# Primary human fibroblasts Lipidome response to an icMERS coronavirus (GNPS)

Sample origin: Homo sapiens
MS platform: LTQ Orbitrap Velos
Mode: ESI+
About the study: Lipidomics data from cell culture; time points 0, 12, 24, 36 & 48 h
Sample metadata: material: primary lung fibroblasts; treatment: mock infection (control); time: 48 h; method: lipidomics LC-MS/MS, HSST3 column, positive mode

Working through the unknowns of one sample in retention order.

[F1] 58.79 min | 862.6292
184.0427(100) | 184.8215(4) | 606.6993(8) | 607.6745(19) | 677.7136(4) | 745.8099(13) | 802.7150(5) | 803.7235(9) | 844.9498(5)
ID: Tentative composition C50H89NO8P+. Estimated probability 0.51.

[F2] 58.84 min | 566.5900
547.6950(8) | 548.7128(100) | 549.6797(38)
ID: Tentative composition C37H76NO2+. A better scan would help confirm this.

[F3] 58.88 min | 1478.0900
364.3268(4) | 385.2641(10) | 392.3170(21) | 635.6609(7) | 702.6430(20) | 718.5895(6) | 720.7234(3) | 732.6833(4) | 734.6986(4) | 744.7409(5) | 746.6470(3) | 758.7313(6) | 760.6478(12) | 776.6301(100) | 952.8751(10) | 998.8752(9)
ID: Tentative composition C82H156N2NaO14P2+. This ion alone may not settle the call. Some main peaks are unassigned, so the spectrum may be mixed.

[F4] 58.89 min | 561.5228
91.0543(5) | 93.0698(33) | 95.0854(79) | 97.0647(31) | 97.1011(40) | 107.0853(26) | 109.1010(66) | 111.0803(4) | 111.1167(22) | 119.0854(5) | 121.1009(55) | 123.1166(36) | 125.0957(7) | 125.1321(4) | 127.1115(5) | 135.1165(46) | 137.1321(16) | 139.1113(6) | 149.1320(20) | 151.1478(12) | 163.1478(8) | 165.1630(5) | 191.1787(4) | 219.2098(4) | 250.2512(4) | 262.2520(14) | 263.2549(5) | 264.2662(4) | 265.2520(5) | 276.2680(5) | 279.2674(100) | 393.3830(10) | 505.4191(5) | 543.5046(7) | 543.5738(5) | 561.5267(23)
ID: C37H69O3+; most likely C37H68O3 as [M+H]+. No structure assigned. Estimated probability 0.81.
Peaks:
  91.0543 C7H7+
  93.0698 C7H9+
  95.0854 C7H11+
  97.0647 C6H9O+
  97.1011 C7H13+
  107.0853 C8H11+
  109.1010 C8H13+
  111.0803 C7H11O+
  111.1167 C8H15+
  119.0854 C9H11+
  121.1009 C9H13+
  123.1166 C9H15+
  125.0957 C8H13O+
  125.1321 C9H17+
  127.1115 C8H15O+
  135.1165 C10H15+
  137.1321 C10H17+
  139.1113 C9H15O+
  149.1320 C11H17+
  151.1478 C11H19+
  163.1478 C12H19+
  165.1630 C12H21+
  265.2520 C18H33O+
  279.2674 C19H35O+
  561.5267 C37H69O3+ precursor

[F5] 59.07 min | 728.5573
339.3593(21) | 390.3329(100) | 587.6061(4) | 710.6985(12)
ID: Tentative composition C41H79NO7P+. A better scan would help confirm this.

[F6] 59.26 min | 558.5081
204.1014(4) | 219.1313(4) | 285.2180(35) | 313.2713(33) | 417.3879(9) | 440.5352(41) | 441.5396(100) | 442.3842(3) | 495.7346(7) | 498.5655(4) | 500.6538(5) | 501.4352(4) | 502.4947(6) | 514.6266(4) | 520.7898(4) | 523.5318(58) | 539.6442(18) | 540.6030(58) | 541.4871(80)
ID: Tentative composition C33H68NO5+.

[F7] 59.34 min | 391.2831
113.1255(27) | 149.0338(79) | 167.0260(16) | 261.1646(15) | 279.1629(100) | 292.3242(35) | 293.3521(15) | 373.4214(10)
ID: C24H39O4+; most likely C24H38O4 as [M+H]+. No structure assigned.

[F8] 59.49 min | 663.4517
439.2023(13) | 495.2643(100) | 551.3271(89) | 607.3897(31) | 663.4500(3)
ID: [M+H]+ of C42H63O4P; probably Tris(2,4-di-tert-butylphenyl)phosphate, CC(C)(C)c1ccc(OP(=O)(Oc2ccc(C(C)(C)C)cc2C(C)(C)C)Oc2ccc(C(C)(C)C)cc2C(C)(C)C)c(C(C)(C)C)c1 or a near isomer. Likely class: Organic phosphoric acids and derivatives. Estimated probability 0.75.
Peaks:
  439.2023 C26H32O4P+
  495.2643 C30H40O4P+
  551.3271 C34H48O4P+
  607.3897 C38H56O4P+ (C4H8 lost)
  663.4500 C42H64O4P+ precursor
Chance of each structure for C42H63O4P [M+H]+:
  0.40 Tris(2,4-di-tert-butylphenyl)phosphate, CC(C)(C)c1ccc(OP(=O)(Oc2ccc(C(C)(C)C)cc2C(C)(C)C)Oc2ccc(C(C)(C)C)cc2C(C)(C)C)c(C(C)(C)C)c1
  0.04 tris(3,5-ditert-butylphenyl) phosphate, CC(C)(C)c1cc(OP(=O)(Oc2cc(C(C)(C)C)cc(C(C)(C)C)c2)Oc2cc(C(C)(C)C)cc(C(C)(C)C)c2)cc(C(C)(C)C)c1
  0.56 none of these

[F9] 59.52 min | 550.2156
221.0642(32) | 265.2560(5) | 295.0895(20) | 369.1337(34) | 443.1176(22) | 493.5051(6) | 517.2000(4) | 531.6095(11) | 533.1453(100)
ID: Reads as siloxane background ion. A better scan would help confirm this. Estimated probability 0.93.

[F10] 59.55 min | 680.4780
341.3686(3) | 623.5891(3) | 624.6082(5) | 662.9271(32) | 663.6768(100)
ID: Tentative composition C42H67NO4P+. This ion alone may not settle the call. Some main peaks are unassigned, so the spectrum may be mixed.

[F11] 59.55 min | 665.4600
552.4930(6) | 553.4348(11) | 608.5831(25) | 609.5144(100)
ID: Tentative composition C42H64O4P+. The selected precursor is its M+2 isotope peak.

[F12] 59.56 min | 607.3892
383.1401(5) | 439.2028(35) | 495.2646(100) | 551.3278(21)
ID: C38H56O4P+; most likely C38H55O4P as [M+H]+. No structure assigned. Likely class: Organic phosphoric acids and derivatives. Estimated probability 0.88.
Peaks:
  383.1401 C22H24O4P+
  439.2028 C26H32O4P+
  495.2646 C30H40O4P+
  551.3278 C34H48O4P+ (C4H8 lost)
Chance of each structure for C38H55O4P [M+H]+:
  0.16 CC(C)(C)c1ccc(OP(=O)(Oc2ccc(C(C)(C)C)cc2C(C)(C)C)Oc2ccc(C(C)(C)C)cc2C(C)(C)C)cc1 (in silico)
  0.04 (2-tert-butylphenyl) bis(2,4-ditert-butylphenyl) phosphate, CC(C)(C)c1ccc(OP(=O)(Oc2ccccc2C(C)(C)C)Oc2ccc(C(C)(C)C)cc2C(C)(C)C)c(C(C)(C)C)c1
  0.80 none of these

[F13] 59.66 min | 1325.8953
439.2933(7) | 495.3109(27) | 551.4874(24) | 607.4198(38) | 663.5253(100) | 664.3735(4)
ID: Composition C84H127O8P2+; not identified further. This ion alone may not settle the call. Some main peaks are unassigned, so the spectrum may be mixed.

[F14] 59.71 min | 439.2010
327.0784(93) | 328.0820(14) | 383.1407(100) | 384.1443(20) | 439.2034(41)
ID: C26H32O4P+; most likely C26H31O4P as [M+H]+. No structure assigned. Estimated probability 0.78.
Peaks:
  327.0784 C18H16O4P+
  383.1407 C22H24O4P+ (C4H8 lost)
  439.2034 C26H32O4P+ precursor
Chance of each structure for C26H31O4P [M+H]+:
  0.30 bis(4-tert-butylphenyl) phenyl phosphate, CC(C)(C)c1ccc(OP(=O)(Oc2ccccc2)Oc2ccc(C(C)(C)C)cc2)cc1
  0.12 bis(2-tert-butylphenyl) phenyl phosphate, CC(C)(C)c1ccccc1OP(=O)(Oc1ccccc1)Oc1ccccc1C(C)(C)C
  0.03 (2,4-ditert-butylphenyl) diphenyl phosphate, CC(C)(C)c1ccc(OP(=O)(Oc2ccccc2)Oc2ccccc2)c(C(C)(C)C)c1
  0.55 none of these

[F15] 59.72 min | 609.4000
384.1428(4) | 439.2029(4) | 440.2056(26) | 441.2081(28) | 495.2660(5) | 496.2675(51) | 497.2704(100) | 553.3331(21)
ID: Tentative composition C38H56O4P+. The selected precursor is its M+2 isotope peak.

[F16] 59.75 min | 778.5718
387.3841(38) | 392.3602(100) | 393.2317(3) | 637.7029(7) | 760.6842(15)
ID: Composition C45H81NO7P+; not identified further. A better scan would help confirm this.
